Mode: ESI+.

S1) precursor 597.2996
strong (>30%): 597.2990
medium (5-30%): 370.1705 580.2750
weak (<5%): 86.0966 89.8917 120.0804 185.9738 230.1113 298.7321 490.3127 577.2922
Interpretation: Neutral losses: NH3 to 580.2750, HF to 577.2922. Small ions: 120.0804 C8H10N+, 86.0966 C5H12N+. Often a marker: 120.0804 (phenylalanine immonium), 86.0966 (leucine or isoleucine immonium); isomers are possible. Ranked ion formulas (unconfirmed): C33H43ClFN4O3+, score 0.43. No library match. It comes off at 2.5 min.

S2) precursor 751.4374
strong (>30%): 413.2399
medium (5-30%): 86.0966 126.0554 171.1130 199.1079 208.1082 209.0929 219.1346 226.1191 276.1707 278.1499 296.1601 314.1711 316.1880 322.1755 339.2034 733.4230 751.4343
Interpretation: Small ions: 171.1130 C8H15N2O2+, 126.0554 C6H8NO2+, 86.0966 C5H12N+. Often a marker: 86.0966 (leucine or isoleucine immonium); isomers are possible. No formula scored well. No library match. It comes off at 2.6 min.

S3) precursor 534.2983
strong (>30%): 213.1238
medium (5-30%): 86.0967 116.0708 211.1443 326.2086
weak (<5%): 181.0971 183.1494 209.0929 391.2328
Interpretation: Small ions: 116.0708 C5H10NO2+, 86.0967 C5H12N+. Often a marker: 86.0967 (leucine or isoleucine immonium); isomers are possible. No formula scored well. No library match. It comes off at 2.4 min.

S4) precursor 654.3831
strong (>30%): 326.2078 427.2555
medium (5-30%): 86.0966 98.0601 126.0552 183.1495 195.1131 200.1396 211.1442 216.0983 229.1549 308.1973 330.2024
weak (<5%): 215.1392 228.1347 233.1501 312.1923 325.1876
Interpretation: Tentatively CCC(C)C(NC(=O)C(N)CC(N)=O)C(=O)N1CCCC1C(=O)N1CCCC1C(=O)NC(CC(C)C)C(=O)NC(C(=O)O)C(C)O or a related isomer (C30H51N7O9, [M+H]+). Likely class: Polypeptides. (p = 0.52). It comes off at 2.5 min.
Chance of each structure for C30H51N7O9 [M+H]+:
- CCC(C)C(NC(=O)C(N)CC(N)=O)C(=O)N1CCCC1C(=O)N1CCCC1C(=O)NC(CC(C)C)C(=O)NC(C(=O)O)C(C)O 17%
- CC(C)CC(NC(=O)C1CCCN1C(=O)C1CCCN1C(=O)C(CC(C)C)NC(=O)C(N)CC(N)=O)C(=O)NC(C(=O)O)C(C)O 6%
- not listed 77%
Assigned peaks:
- 427.2555 = C20H35N4O6+
- 308.1973 = C16H26N3O3+
- 229.1549 = C11H21N2O3+
- 228.1347 = C10H18N3O3+
- 216.0983 = C8H14N3O4+
- 211.1442 = C11H19N2O2+
- 200.1396 = C9H18N3O2+
- 195.1131 = C10H15N2O2+
- 183.1495 = C10H19N2O+
- 126.0552 = C6H8NO2+
- 98.0601 = C5H8NO+
- 86.0966 = C5H12N+

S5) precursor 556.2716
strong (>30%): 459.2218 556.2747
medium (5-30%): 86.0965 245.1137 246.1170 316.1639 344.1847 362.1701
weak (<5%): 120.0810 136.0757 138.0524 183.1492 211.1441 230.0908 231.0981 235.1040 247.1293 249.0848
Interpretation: Tentative composition C26H39N5NaO7+. (p = 0.73). It comes off at 2.4 min.
Assigned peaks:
- 556.2747 = C26H39N5NaO7+ precursor
- 459.2218 = C21H32N4NaO6+ (loss of C5H7NO)
- 316.1639 = C15H23N3NaO3+
- 249.0848 = C10H14N2NaO4+
- 247.1293 = C10H19N2O5+
- 246.1170 = C6H17N5NaO4+
- 245.1137 = C10H17N2O5+
- 235.1040 = C7H15N4O5+
- 231.0981 = C9H15N2O5+
- 230.0908 = C10H13N3NaO2+
- 211.1441 = C11H19N2O2+
- 183.1492 = C10H19N2O+
- 138.0524 = C5H9NNaO2+
- 136.0757 = C8H10NO+
- 120.0810 = C8H10N+
- 86.0965 = C5H12N+

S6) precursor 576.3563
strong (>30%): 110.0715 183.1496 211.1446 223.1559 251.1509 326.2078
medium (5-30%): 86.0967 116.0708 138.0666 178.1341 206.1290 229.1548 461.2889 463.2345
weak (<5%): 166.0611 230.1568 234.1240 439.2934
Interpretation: Small ions: 116.0708 C5H10NO2+, 86.0967 C5H12N+. Often a marker: 86.0967 (leucine or isoleucine immonium); isomers are possible. No formula scored well. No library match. It comes off at 2.4 min.

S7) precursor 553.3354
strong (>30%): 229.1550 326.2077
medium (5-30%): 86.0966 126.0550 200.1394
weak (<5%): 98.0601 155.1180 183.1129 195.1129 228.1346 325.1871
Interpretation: Tentatively CCC(C)C(NC(=O)C(N)CC(N)=O)C(=O)N1CCCC1C(=O)N1CCCC1C(=O)NC(CC(C)C)C(=O)O or a related isomer (C26H44N6O7, [M+H]+). Likely class: Polypeptides. (p = 0.53). It comes off at 2.5 min.
Chance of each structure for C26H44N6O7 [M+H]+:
- CCC(C)C(NC(=O)C(N)CC(N)=O)C(=O)N1CCCC1C(=O)N1CCCC1C(=O)NC(CC(C)C)C(=O)O 30%
- CCC(C)C(NC(=O)C1CCCN1C(=O)C1CCCN1C(=O)C(NC(=O)C(N)CC(N)=O)C(C)CC)C(=O)O (in silico) 10%
- not listed 60%
Assigned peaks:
- 326.2077 = C16H28N3O4+
- 229.1550 = C11H21N2O3+
- 228.1346 = C10H18N3O3+
- 200.1394 = C9H18N3O2+
- 195.1129 = C10H15N2O2+
- 126.0550 = C6H8NO2+
- 86.0966 = C5H12N+

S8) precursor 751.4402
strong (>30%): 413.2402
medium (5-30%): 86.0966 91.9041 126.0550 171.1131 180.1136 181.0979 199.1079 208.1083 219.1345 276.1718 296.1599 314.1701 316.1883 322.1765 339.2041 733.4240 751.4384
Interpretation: Tentative composition C40H59N6O8+. This ion alone may not settle the call. (p = 0.53). It comes off at 2.5 min.
Assigned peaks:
- 751.4384 = C40H59N6O8+ precursor
- 413.2402 = C19H33N4O6+
- 339.2041 = C16H27N4O4+
- 322.1765 = C16H24N3O4+
- 296.1599 = C14H22N3O4+
- 276.1718 = C15H22N3O2+
- 208.1083 = C10H14N3O2+
- 199.1079 = C9H15N2O3+
- 181.0979 = C9H13N2O2+
- 180.1136 = C9H14N3O+
- 171.1131 = C8H15N2O2+
- 126.0550 = C6H8NO2+
- 86.0966 = C5H12N+

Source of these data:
Source: Bacillus subtilis
Acquired on: Q Exactive
Preparation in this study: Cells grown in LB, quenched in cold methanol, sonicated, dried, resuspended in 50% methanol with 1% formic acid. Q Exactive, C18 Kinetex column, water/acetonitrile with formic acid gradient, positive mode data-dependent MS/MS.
Data set: Bacillus-Fungus interaction IV
Repository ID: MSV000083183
